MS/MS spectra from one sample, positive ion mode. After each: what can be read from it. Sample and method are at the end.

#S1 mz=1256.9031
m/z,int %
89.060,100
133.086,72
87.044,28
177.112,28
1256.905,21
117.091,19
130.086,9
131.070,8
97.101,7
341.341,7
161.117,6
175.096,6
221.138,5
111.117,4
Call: Main product ions: 177.112 C8H17O4+, 133.086 C6H13O3+, 89.060 C4H9O2+, 87.044 C4H7O2+. C62H130NO23+; most likely C62H126O23 as [M+NH4]+. No structure assigned. Elutes at 9.0 min.
Chance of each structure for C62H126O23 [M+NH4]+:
CCCCCCCCCCCCCCCCCCOCCOCCOCCOCCOCCOCCOCCOCCOCCOCCOCCOCCOCCOCCOCCOCCOCCOCCOCCOCCOCCOCCO, p=0.41
none of these, p=0.59

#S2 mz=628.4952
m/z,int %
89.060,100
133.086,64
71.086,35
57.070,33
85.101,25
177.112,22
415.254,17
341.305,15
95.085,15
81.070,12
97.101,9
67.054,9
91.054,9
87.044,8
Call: By mass alone: 133.086 C6H13O3+, 97.101 C7H13+, 95.085 C7H11+, 89.060 C4H9O2+, 85.101 C6H13+, 81.070 C6H9+, 71.086 C5H11+, 57.070 C4H9+. Possible markers: 133.086 (polyethylene glycol unit), 89.060 (polyethylene glycol unit). Elutes at 7.9 min.

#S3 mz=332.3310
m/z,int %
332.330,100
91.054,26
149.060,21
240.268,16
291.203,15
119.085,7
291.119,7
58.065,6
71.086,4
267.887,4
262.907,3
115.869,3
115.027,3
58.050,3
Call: Fragment formulas: 240.268 C16H34N+, 119.085 C9H11+, 91.054 C7H7+. [M]+ of C23H42N; probably Benzyl-dimethyl-tetradecylammonium, CCCCCCCCCCCCCC[N+](C)(C)Cc1ccccc1 or a near isomer. Likely class: Benzene and substituted derivatives. Elutes at 11.0 min.
Chance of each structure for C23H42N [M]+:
Benzyl-dimethyl-tetradecylammonium, CCCCCCCCCCCCCC[N+](C)(C)Cc1ccccc1, p=0.88
none of these, p=0.12

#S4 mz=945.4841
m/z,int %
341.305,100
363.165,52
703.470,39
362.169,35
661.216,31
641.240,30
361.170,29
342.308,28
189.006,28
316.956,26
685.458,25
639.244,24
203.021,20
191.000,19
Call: Unassigned. Elutes at 12.1 min.

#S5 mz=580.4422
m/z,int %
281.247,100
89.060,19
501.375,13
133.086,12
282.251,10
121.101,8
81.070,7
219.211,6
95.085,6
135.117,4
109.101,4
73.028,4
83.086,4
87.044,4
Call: C30H62NO9+; most likely C30H58O9 as [M+NH4]+. No structure assigned. Elutes at 7.9 min.
Chance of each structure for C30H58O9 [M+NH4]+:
CCCCCCC=CCCCCCCCC(=O)OCCOCCOCCOCCOCCOCCOCCO (in silico), p=0.20
none of these, p=0.80

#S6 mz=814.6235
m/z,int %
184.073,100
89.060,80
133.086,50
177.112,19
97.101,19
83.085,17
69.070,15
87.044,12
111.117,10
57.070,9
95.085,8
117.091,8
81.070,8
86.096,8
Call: By mass alone: 133.086 C6H13O3+, 111.117 C8H15+, 97.101 C7H13+, 89.060 C4H9O2+, 87.044 C4H7O2+, 83.085 C6H11+, 69.070 C5H9+, 57.070 C4H9+. Possible markers: 133.086 (polyethylene glycol unit), 89.060 (polyethylene glycol unit). Elutes at 8.7 min.

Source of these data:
Source given for the study: built environment
MS platform: Q Exactive
Study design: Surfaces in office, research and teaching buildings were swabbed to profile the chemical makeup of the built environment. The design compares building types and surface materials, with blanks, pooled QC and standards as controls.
Extract: 50% ethanol
Method: C18 positive ESI Q Exactive Plus
Setting: teaching building
Material: metal surface swab
Surface location: stair_handrail
Project: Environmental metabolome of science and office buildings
